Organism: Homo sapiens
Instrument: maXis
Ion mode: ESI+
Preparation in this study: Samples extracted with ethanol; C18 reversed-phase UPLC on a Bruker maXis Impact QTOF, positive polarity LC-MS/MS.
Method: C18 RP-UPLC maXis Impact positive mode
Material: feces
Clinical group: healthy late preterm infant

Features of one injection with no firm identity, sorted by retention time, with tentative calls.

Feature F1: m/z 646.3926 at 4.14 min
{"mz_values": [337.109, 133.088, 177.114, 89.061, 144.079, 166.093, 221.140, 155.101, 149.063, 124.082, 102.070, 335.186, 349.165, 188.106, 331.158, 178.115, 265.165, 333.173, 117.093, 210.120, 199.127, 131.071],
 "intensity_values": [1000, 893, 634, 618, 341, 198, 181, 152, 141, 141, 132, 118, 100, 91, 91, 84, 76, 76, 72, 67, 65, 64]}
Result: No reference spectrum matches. Formula: undetermined. Small ions: 117.093 C6H13O2+, 89.061 C4H9O2+. Possible markers: 89.061 (polyethylene glycol unit).

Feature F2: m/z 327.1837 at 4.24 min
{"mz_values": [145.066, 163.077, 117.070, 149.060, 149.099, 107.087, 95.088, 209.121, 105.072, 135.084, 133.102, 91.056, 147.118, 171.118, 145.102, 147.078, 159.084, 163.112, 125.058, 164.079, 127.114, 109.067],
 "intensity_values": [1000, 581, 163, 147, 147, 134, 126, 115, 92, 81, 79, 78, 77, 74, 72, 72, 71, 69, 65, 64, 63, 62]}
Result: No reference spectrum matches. Ranked ion formulas (unconfirmed): C16H28N2O3P+ (score 0.25, explains 81%). Small ions: 171.118 C13H15+, 147.118 C11H15+, 133.102 C10H13+, 107.087 C8H11+, 105.072 C8H9+.

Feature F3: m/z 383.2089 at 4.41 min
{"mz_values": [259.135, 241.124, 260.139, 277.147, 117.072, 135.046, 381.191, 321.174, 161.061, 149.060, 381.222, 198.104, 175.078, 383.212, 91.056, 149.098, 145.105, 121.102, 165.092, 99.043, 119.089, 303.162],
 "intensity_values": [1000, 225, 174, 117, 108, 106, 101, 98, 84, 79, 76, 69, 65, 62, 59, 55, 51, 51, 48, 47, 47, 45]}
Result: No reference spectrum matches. Formula: undetermined. Small ions: 149.098 C10H13O+, 121.102 C9H13+, 117.072 C9H9+, 91.056 C7H7+.

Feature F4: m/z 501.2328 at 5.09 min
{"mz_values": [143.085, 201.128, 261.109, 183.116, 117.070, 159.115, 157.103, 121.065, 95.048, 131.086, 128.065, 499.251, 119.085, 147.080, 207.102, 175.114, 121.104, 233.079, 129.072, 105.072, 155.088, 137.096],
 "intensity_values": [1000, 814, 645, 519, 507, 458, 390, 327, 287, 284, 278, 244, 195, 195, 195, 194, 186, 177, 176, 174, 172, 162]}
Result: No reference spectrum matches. Formula: undetermined. Small ions: 157.103 C12H13+, 131.086 C10H11+, 129.072 C10H9+, 117.070 C9H9+, 105.072 C8H9+.

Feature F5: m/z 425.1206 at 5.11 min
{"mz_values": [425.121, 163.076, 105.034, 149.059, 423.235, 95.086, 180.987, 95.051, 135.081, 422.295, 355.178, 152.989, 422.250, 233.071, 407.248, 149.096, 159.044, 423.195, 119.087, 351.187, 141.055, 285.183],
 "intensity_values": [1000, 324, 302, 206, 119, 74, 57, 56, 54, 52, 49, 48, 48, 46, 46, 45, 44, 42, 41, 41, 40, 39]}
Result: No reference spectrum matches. Ranked ion formulas (unconfirmed): C18H21N2O10+ (score 0.26, explains 62%); C22H22ClN4OS+ (score 0.19, explains 70%). Small ions: 119.087 C9H11+, 95.086 C7H11+, 95.051 C6H7O+.

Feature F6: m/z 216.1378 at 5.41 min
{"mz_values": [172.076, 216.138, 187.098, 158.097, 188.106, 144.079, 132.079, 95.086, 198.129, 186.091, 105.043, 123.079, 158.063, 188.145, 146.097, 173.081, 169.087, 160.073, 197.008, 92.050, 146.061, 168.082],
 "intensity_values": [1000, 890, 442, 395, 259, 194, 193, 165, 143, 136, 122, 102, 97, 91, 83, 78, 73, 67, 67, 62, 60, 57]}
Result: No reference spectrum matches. Formula: undetermined. Mass differences fit H2O to 198.129. Small ions: 95.086 C7H11+, 92.050 C6H6N+.

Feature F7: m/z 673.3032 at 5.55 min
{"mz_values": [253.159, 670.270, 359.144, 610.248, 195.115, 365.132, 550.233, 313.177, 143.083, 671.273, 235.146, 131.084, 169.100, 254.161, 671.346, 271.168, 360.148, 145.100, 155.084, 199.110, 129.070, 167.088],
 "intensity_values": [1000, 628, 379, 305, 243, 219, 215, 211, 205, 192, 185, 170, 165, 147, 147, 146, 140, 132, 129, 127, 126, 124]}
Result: Ion formula probably C32H49O15+. This ion alone may not settle the call.

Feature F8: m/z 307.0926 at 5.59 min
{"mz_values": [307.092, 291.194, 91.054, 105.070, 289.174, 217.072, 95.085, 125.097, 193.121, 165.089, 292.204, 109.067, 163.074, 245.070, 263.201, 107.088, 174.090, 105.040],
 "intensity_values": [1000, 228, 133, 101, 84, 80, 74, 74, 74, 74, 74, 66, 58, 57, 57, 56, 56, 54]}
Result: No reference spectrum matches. Formula: undetermined. Small ions: 109.067 C7H9O+, 105.070 C8H9+.

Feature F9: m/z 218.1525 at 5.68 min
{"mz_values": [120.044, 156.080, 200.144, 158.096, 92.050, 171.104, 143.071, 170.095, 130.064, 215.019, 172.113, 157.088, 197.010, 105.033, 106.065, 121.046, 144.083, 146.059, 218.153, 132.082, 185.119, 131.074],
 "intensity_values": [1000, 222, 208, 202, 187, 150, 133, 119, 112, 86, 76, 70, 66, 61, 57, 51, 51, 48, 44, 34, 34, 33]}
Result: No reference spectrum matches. Ranked ion formulas (unconfirmed): C12H21NNaO+ (score 0.10, explains 81%). Mass differences fit H2O to 200.144. Small ions: 144.083 C10H10N+.

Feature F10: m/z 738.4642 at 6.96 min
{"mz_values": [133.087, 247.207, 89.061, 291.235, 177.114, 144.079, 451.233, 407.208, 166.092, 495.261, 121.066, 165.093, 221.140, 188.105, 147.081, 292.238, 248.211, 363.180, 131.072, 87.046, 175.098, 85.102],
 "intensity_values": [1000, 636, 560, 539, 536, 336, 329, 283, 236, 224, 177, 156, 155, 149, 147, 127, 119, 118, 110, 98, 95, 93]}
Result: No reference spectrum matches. Formula: undetermined. Small ions: 89.061 C4H9O2+, 87.046 C4H7O2+, 85.102 C6H13+. Possible markers: 89.061 (polyethylene glycol unit).

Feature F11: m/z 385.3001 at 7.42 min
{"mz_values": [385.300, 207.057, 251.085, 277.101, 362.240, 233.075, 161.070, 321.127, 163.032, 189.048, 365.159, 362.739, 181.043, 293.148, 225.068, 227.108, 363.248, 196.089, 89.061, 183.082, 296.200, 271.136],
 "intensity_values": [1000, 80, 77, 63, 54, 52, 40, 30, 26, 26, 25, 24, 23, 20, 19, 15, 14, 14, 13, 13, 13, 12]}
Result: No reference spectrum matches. Formula: undetermined. Small ions: 89.061 C4H9O2+. Possible markers: 89.061 (polyethylene glycol unit).

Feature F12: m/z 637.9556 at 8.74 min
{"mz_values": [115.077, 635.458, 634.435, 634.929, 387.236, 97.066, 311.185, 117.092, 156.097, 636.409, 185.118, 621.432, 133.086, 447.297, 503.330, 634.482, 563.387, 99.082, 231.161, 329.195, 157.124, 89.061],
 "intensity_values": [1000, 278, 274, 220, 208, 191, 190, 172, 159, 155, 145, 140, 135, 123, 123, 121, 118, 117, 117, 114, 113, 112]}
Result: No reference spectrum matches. Formula: undetermined. Small ions: 157.124 C9H17O2+, 99.082 C6H11O+, 97.066 C6H9O+, 89.061 C4H9O2+.

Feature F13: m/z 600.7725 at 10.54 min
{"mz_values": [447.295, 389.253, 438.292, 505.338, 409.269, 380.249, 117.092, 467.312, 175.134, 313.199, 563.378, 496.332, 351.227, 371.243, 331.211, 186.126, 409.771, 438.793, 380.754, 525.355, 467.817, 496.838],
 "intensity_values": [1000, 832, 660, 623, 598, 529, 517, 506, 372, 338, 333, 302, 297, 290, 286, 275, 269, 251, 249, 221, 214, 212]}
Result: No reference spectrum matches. Formula: undetermined.
